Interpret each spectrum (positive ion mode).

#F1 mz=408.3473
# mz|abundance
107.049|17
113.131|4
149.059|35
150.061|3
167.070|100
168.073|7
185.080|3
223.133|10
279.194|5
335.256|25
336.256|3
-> [M+NH4]+ of C25H42O3; probably Octyl-3,5-di-tert-butyl-4-hydroxyhydrocinnamate, CCCCCCCCOC(=O)CCc1cc(C(C)(C)C)c(O)c(C(C)(C)C)c1 or a near isomer. Eluted at 14.1 min.
Candidates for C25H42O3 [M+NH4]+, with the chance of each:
21% Octyl-3,5-di-tert-butyl-4-hydroxyhydrocinnamate, CCCCCCCCOC(=O)CCc1cc(C(C)(C)C)c(O)c(C(C)(C)C)c1
9% 2-ethylhexyl 3-(3,5-ditert-butyl-4-hydroxyphenyl)propanoate, CCCCC(CC)COC(=O)CCc1cc(C(C)(C)C)c(O)c(C(C)(C)C)c1
3% CC(C)CCCCCOC(=O)CCc1cc(C(C)(C)C)c(O)c(C(C)(C)C)c1
67% not listed
Fragment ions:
107.049 C7H7O+
149.059 C9H9O2+
167.070 C9H11O3+
223.133 C13H19O3+ (loss of C12H27N)
279.194 C17H27O3+ (loss of C8H19N)
335.256 C21H35O3+ (loss of C4H11N)

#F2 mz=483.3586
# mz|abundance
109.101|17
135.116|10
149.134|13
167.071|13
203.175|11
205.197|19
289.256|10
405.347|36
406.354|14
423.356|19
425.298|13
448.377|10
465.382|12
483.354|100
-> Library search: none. No confident formula. By mass alone: 109.101 C8H13+. Eluted at 14.1 min.

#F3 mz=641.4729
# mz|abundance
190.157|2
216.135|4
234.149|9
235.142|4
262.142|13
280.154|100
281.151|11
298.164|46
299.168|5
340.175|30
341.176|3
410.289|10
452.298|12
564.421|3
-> Best ion formula, uncertain: C35H65N2O8+. Eluted at 14.3 min.
Fragment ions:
262.142 C15H20NO3+
280.154 C15H22NO4+
298.164 C15H24NO5+
340.175 C17H26NO6+
410.289 C23H40NO5+
452.298 C25H42NO6+ (loss of C10H23NO2)

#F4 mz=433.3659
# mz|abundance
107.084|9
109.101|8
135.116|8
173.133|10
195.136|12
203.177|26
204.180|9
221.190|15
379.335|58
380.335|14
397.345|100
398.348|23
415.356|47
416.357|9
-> Likely formula C28H48O3 ([M+H]+, ion C28H49O3+). Class: Steroids and steroid derivatives. Eluted at 14.3 min.
Fragment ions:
109.101 C8H13+
173.133 C13H17+
221.190 C15H25O+
379.335 C28H43+ (loss of 3 H2O)
397.345 C28H45O+ (loss of 2 H2O)
415.356 C28H47O2+ (loss of H2O)

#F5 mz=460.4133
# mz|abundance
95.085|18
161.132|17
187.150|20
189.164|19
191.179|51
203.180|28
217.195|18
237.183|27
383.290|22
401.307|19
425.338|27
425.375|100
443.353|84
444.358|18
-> Best ion formula, uncertain: C30H54NO2+. This scan alone may not settle the call. Eluted at 14.3 min.

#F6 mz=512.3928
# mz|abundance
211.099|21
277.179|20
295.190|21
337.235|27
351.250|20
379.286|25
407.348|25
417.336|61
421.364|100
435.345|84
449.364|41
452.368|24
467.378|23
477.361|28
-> Best ion formula, uncertain: C29H54NO6+. This scan alone may not settle the call. Eluted at 14.3 min.

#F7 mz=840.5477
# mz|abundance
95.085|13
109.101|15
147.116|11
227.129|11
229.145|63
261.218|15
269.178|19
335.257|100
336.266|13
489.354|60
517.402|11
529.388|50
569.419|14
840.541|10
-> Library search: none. No confident formula. By mass alone: 147.116 C11H15+, 109.101 C8H13+, 95.085 C7H11+. Eluted at 14.0 min.

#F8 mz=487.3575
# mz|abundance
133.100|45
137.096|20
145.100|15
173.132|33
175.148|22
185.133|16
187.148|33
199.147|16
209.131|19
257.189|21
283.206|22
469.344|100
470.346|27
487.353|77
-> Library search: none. No confident formula. By mass alone: 173.132 C13H17+, 137.096 C9H13O+. Eluted at 14.5 min.

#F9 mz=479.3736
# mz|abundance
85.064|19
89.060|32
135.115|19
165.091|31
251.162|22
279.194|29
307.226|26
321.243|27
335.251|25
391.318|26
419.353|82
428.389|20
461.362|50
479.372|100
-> Best ion formula, uncertain: C29H51O5+. Eluted at 14.7 min.

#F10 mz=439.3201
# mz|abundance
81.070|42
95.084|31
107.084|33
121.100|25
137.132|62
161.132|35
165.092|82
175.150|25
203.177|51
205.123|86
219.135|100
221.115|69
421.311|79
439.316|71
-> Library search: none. No confident formula. By mass alone: 137.132 C10H17+, 81.070 C6H9+. Eluted at 14.7 min.

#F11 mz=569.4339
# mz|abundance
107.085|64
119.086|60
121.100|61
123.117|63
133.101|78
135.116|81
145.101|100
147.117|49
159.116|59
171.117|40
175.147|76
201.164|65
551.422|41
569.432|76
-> [M+H]+ of C40H56O2; a weak lead is Zeaxanthin, CC(C=CC=C(C)C=CC1=C(C)CC(O)CC1(C)C)=CC=CC=C(C)C=CC=C(C)C=CC1=C(C)CC(O)CC1(C)C or something close to it. Class: Prenol lipids. Eluted at 14.4 min.
Candidates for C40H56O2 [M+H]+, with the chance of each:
49% Zeaxanthin, CC(C=CC=C(C)C=CC1=C(C)CC(O)CC1(C)C)=CC=CC=C(C)C=CC=C(C)C=CC1=C(C)CC(O)CC1(C)C
51% not listed
Fragment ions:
107.085 C8H11+
119.086 C9H11+
145.101 C11H13+
147.117 C11H15+
159.116 C12H15+
171.117 C13H15+
175.147 C13H19+
201.164 C15H21+
551.422 C40H55O+ (loss of H2O)
569.432 precursor

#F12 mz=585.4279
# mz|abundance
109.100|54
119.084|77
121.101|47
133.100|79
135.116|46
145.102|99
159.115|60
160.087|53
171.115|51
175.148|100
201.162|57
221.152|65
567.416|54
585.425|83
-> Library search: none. No confident formula. Mass differences fit H2O to 567.416. Eluted at 14.1 min.

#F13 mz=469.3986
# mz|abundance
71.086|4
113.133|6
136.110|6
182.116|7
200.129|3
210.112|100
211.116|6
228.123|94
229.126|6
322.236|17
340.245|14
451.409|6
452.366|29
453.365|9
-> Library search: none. Tentative formulas, best first: C27H53N2O4+ (37% of fragment height). Eluted at 14.4 min.

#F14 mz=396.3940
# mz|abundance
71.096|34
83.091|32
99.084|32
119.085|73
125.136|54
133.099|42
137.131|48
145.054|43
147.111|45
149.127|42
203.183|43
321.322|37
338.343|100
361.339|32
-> Best ion formula, uncertain: C24H50N3O+. This ion alone may not settle the call. Some main peaks are unassigned, so the spectrum may be mixed. Eluted at 14.2 min.

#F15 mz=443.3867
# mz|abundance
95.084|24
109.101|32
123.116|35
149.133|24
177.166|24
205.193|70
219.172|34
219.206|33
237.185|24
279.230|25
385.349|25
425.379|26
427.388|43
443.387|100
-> Likely formula C30H50O2 ([M+H]+, ion C30H51O2+). Eluted at 14.7 min.

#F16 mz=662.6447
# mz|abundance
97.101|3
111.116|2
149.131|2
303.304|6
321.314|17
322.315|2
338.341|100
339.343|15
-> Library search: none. Tentative formulas, best first: C43H84NO3+ (69% of fragment height). If right, neutral C43H83NO3, [M+H]+. If C43H84NO3+: fragment formulas: 338.341 C22H44NO+, 321.314 C22H41O+, 303.304 C22H39+. Eluted at 14.2 min.

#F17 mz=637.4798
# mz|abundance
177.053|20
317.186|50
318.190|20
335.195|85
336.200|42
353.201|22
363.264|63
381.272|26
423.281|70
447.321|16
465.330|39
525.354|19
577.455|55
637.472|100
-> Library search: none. No confident formula. Eluted at 14.5 min.

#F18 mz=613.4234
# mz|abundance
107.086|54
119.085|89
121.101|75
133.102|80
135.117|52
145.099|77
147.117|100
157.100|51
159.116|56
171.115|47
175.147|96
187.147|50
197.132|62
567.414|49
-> Best ion formula, uncertain: C41H57O4+. Eluted at 14.5 min.
Fragment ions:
107.086 C8H11+
119.085 C9H11+
147.117 C11H15+
157.100 C12H13+
159.116 C12H15+
187.147 C14H19+
197.132 C15H17+

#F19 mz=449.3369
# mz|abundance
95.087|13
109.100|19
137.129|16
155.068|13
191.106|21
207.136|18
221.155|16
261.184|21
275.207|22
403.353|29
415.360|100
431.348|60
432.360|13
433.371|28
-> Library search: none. No confident formula. By mass alone: 109.100 C8H13+. Eluted at 14.4 min.

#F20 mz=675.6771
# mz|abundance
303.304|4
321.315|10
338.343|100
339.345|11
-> Best ion formula, uncertain: C44H87N2O2+. This ion alone may not settle the call. Eluted at 14.2 min.

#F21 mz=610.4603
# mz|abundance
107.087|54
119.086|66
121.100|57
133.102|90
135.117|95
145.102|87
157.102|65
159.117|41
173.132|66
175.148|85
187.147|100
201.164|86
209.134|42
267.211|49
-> Best ion formula, uncertain: C42H60NO2+. Eluted at 14.0 min.
Fragment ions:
159.117 C12H15+
173.132 C13H17+
175.148 C13H19+
187.147 C14H19+
201.164 C15H21+
267.211 C20H27+

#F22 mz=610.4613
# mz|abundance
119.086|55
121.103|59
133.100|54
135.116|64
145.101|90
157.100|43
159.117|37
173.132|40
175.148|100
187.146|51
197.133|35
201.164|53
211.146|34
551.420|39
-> Best ion formula, uncertain: C42H60NO2+. Eluted at 14.6 min.
Fragment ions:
119.086 C9H11+
145.101 C11H13+
157.100 C12H13+
159.117 C12H15+
173.132 C13H17+
175.148 C13H19+
197.133 C15H17+
201.164 C15H21+

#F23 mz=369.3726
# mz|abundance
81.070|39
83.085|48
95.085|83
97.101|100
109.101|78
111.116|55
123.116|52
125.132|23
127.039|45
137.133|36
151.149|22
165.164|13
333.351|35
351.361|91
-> Likely formula C24H48O2 ([M+H]+, ion C24H49O2+). Class: Fatty Acyls. Eluted at 14.5 min.
Fragment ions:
81.070 C6H9+
83.085 C6H11+
95.085 C7H11+
97.101 C7H13+
109.101 C8H13+
111.116 C8H15+
125.132 C9H17+
137.133 C10H17+
165.164 C12H21+
333.351 C24H45+ (loss of 2 H2O)
351.361 C24H47O+ (loss of H2O)

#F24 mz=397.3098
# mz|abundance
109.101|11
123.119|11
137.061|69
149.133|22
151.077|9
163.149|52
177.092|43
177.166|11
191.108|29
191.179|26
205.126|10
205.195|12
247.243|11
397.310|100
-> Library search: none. No confident formula. By mass alone: 109.101 C8H13+. Eluted at 13.9 min.

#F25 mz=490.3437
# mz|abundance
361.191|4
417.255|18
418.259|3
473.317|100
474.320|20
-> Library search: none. Tentative formulas, best first: C30H49ClNO2+ (72% of fragment height). Mass differences fit NH3 to 473.317. Eluted at 14.5 min.

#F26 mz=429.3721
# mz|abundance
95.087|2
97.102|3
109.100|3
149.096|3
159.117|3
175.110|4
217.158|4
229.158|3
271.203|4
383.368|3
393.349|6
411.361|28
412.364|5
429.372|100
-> Likely formula C29H48O2 ([M+H]+, ion C29H49O2+). Eluted at 14.6 min.
Candidates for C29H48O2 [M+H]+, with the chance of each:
10% CCC(CCC(C)C1CCC2C3C(=O)C=C4CC(O)CCC4(C)C3CCC12C)C(C)C
8% CCC(CCC(C)C1CCC2C3C(C=O)=C4CC(O)CCC4(C)C3CCC12C)C(C)C
4% Stigmastane-3,6-dione, CCC(CCC(C)C1CCC2C3CC(=O)C4CC(=O)CCC4(C)C3CCC12C)C(C)C
78% not listed
Fragment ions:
109.100 C8H13+
149.096 C10H13O+
159.117 C12H15+
175.110 C12H15O+
217.158 C15H21O+
229.158 C16H21O+
383.368 C28H47+ (loss of CH2O2)
393.349 C29H45+ (loss of 2 H2O)
411.361 C29H47O+ (loss of H2O)
429.372 precursor

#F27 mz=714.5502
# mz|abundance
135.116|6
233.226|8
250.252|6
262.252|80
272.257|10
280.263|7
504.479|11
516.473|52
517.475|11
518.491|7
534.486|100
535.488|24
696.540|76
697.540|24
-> Likely formula C40H75NO9 ([M+H]+, ion C40H76NO9+). Class: Sphingolipids. Eluted at 14.6 min.
Fragment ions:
233.226 C17H29+
250.252 C17H32N+
262.252 C18H32N+
272.257 C16H34NO2+
280.263 C18H34NO+
518.491 C34H64NO2+ (loss of C6H12O7)
534.486 C34H64NO3+ (loss of C6H12O6)
696.540 C40H74NO8+ (loss of H2O)

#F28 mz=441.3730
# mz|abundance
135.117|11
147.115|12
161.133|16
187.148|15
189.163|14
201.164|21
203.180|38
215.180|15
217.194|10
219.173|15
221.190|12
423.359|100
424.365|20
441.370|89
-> Composition C30H49O2+; not identified further. Class: Prenol lipids. Eluted at 14.4 min.
Fragment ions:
187.148 C14H19+
189.163 C14H21+
201.164 C15H21+
203.180 C15H23+
215.180 C16H23+
217.194 C16H25+
219.173 C15H23O+
221.190 C15H25O+
441.370 precursor

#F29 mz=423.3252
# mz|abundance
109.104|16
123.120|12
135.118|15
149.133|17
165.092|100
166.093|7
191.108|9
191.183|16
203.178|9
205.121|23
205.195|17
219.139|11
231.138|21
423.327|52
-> Best ion formula, uncertain: C29H43O2+. This scan alone may not settle the call. Eluted at 13.9 min.

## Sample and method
Source: Euphorbia hirta
Acquired on: Maxis II q-TOF
Preparation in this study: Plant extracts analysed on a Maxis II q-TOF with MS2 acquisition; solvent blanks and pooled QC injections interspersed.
Project: Various plant parts
